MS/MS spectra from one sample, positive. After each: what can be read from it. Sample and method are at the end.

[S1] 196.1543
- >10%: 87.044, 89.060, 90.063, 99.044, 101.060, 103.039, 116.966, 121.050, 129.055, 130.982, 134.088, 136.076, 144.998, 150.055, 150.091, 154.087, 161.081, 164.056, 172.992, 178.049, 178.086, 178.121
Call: Best ion formula, uncertain: C8H22NO4+. This scan alone may not settle the call. It comes off at 1.2 min.

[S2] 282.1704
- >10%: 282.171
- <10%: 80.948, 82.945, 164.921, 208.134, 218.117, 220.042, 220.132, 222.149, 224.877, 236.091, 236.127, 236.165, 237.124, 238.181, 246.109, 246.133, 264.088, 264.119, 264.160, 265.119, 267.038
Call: Ion formula C15H24NO4+; adduct and structure open. This scan alone may not settle the call. It comes off at 0.8 min.

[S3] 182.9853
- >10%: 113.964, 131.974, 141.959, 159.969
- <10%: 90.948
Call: Reads as inorganic or metal-containing ion. Estimated probability 0.80. It comes off at 0.5 min.

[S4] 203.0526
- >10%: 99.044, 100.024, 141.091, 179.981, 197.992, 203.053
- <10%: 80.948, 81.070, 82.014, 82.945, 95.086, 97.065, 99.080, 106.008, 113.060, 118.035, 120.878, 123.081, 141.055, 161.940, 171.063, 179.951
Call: Best ion formula, uncertain: C6H12NaO6+. It comes off at 0.9 min.

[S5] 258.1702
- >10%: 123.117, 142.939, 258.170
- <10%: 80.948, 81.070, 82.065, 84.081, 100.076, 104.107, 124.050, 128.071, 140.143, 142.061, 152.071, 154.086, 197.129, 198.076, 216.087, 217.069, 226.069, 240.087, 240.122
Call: Best ion formula, uncertain: C13H24NO4+. Estimated probability 0.54. It comes off at 0.9 min.
Peaks: 258.170 precursor; 154.086 C8H12NO2+ (loss of C5H12O2); 140.143 C9H18N+ (loss of C4H6O4); 128.071 C6H10NO2+ (loss of C7H14O2); 123.117 C9H15+ (loss of C4H9NO4); 104.107 C5H14NO+ (loss of C8H10O3); 100.076 C5H10NO+ (loss of C8H14O3); 84.081 C5H10N+ (loss of C8H14O4); 82.065 C5H8N+ (loss of C8H16O4); 81.070 C6H9+ (loss of C7H15NO4)

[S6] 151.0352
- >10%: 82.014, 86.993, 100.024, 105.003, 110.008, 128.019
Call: Reads as magnesium adduct ion (MgC5H7N2O2+). Estimated probability 0.79. It comes off at 0.6 min.

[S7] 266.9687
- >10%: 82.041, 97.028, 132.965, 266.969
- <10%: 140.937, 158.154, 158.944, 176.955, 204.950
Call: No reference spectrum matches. No confident formula. It comes off at 0.9 min.

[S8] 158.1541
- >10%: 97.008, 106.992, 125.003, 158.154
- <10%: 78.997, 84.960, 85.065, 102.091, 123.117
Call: Ion formula C9H20NO+; adduct and structure open. This scan alone may not settle the call. It comes off at 0.9 min.

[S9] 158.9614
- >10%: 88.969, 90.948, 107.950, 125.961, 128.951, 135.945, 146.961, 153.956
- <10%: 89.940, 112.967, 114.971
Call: Reads as inorganic or metal-containing ion. Estimated probability 0.80. It comes off at 0.6 min.

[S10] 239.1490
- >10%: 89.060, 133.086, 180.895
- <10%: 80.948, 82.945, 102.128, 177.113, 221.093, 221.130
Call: [M+H]+ of C10H22O6, probably pentaethylene glycol, OCCOCCOCCOCCOCCO. Likely class: Organooxygen compounds. Estimated probability 0.85. It comes off at 0.9 min.
Chance of each structure for C10H22O6 [M+H]+: pentaethylene glycol, OCCOCCOCCOCCOCCO, p=0.85; something else, p=0.15
Peaks: 177.113 C8H17O4+ (loss of C2H6O2); 133.086 C6H13O3+ (loss of C4H10O3); 89.060 C4H9O2+ (loss of C6H14O4)

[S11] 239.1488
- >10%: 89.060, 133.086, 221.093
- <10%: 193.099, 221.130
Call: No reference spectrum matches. Candidate ion formulas, none certain: C10H23O6+ (65% of fragment height). Fragments with one fitting formula: 133.086 C6H13O3+, 89.060 C4H9O2+. Commonly read as 133.086 (polyethylene glycol unit), 89.060 (polyethylene glycol unit), though other structures fit. It comes off at 1.2 min.

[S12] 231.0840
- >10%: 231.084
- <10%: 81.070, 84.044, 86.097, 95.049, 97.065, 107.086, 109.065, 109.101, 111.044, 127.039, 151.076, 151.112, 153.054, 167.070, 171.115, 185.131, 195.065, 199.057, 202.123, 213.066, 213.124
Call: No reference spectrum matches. No confident formula. Mass differences fit CH4O to 199.057. Fragments with one fitting formula: 107.086 C8H11+, 95.049 C6H7O+, 84.044 C4H6NO+, 81.070 C6H9+. Commonly read as 84.044 (glutamate or glutamine fragment), though other structures fit. It comes off at 1.1 min.

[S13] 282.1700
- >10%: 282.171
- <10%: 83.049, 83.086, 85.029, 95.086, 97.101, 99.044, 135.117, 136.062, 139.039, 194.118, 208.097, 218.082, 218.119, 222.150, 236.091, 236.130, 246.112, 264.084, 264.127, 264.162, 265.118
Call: Best ion formula, uncertain: C15H24NO4+. Estimated probability 0.79. It comes off at 1.1 min.
Peaks: 282.171 precursor; 222.150 C13H20NO2+ (loss of C2H4O2); 218.119 C13H16NO2+ (loss of C2H8O2); 208.097 C11H14NO3+ (loss of C4H10O); 194.118 C11H16NO2+ (loss of C4H8O2); 139.039 C7H7O3+ (loss of C8H17NO); 135.117 C10H15+ (loss of C5H9NO4); 99.044 C5H7O2+ (loss of C10H17NO2); 97.101 C7H13+ (loss of C8H11NO4); 95.086 C7H11+ (loss of C8H13NO4); 85.029 C4H5O2+ (loss of C11H19NO2); 83.086 C6H11+ (loss of C9H13NO4); 83.049 C5H7O+ (loss of C10H17NO3)

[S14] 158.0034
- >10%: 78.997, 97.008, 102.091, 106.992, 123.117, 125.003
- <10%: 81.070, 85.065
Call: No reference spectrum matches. No confident formula. It comes off at 0.8 min.

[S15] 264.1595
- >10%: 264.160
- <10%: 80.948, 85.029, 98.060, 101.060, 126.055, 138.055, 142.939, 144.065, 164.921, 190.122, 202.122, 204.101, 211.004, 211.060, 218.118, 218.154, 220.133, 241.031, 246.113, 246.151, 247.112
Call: Likely formula C15H21NO3 ([M+H]+, ion C15H22NO3+). It comes off at 0.9 min.

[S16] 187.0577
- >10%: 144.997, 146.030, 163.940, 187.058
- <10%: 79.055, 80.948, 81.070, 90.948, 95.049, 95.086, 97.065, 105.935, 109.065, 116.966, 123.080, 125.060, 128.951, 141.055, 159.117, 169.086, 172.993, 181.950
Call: Best ion formula, uncertain: C6H12NaO5+. This scan alone may not settle the call. It comes off at 1.0 min.

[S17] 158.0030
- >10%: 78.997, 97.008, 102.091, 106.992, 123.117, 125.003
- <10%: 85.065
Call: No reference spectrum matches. No confident formula. It comes off at 0.9 min.

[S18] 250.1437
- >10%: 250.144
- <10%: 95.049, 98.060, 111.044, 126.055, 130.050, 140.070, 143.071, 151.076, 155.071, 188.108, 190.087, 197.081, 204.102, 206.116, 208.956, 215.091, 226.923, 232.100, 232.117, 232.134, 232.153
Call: Ion formula C14H20NO3+; adduct and structure open. Estimated probability 0.99. It comes off at 1.2 min.
Peaks: 250.144 precursor; 232.134 C14H18NO2+ (loss of H2O); 204.102 C12H14NO2+ (loss of C2H6O); 190.087 C11H12NO2+ (loss of C3H8O); 188.108 C12H14NO+ (loss of C2H6O2); 155.071 C8H11O3+ (loss of C6H9N); 151.076 C9H11O2+ (loss of C5H9NO); 143.071 C7H11O3+ (loss of C7H9N); 140.070 C7H10NO2+ (loss of C7H10O); 130.050 C5H8NO3+ (loss of C9H12); 126.055 C6H8NO2+ (loss of C8H12O); 111.044 C6H7O2+ (loss of C8H13NO); 98.060 C5H8NO+ (loss of C9H12O2); 95.049 C6H7O+ (loss of C8H13NO2)

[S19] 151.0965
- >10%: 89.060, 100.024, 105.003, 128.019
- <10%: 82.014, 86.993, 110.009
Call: [M+H]+ of C6H14O4, probably Triethylene glycol, OCCOCCOCCO. Likely class: Organooxygen compounds. Estimated probability 0.80. It comes off at 1.2 min.
Chance of each structure for C6H14O4 [M+H]+: Triethylene glycol, OCCOCCOCCO, p=0.80; something else, p=0.20
Peaks: 89.060 C4H9O2+ (loss of C2H6O2)

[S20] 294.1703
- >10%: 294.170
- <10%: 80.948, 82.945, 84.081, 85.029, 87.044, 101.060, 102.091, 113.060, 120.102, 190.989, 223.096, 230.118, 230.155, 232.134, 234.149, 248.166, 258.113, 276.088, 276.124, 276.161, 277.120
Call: Ion formula C16H24NO4+; adduct and structure open. This scan alone may not settle the call. It comes off at 0.8 min.

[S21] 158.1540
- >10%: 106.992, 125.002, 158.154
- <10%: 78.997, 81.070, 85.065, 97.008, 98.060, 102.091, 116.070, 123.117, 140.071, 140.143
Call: Ion formula C9H20NO+; adduct and structure open. This scan alone may not settle the call. It comes off at 1.0 min.

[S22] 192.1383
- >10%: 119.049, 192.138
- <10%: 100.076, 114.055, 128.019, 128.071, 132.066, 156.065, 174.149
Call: Ion formula C12H18NO+; adduct and structure open. Likely class: Benzene and substituted derivatives. This scan alone may not settle the call. Estimated probability 0.98. It comes off at 0.9 min.
Peaks: 192.138 precursor; 119.049 C8H7O+ (loss of C4H11N); 100.076 C5H10NO+ (loss of C7H8)

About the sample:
Source given for the study: environmental samples
Mass spectrometer: Q Exactive
Study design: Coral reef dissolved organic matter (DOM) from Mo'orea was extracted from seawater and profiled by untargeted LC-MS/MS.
Material: seawater DOM (PPL extract)
Method: Q Exactive LC-MS/MS, PPL extract
Setting: coral reef, Mo'orea
Dataset: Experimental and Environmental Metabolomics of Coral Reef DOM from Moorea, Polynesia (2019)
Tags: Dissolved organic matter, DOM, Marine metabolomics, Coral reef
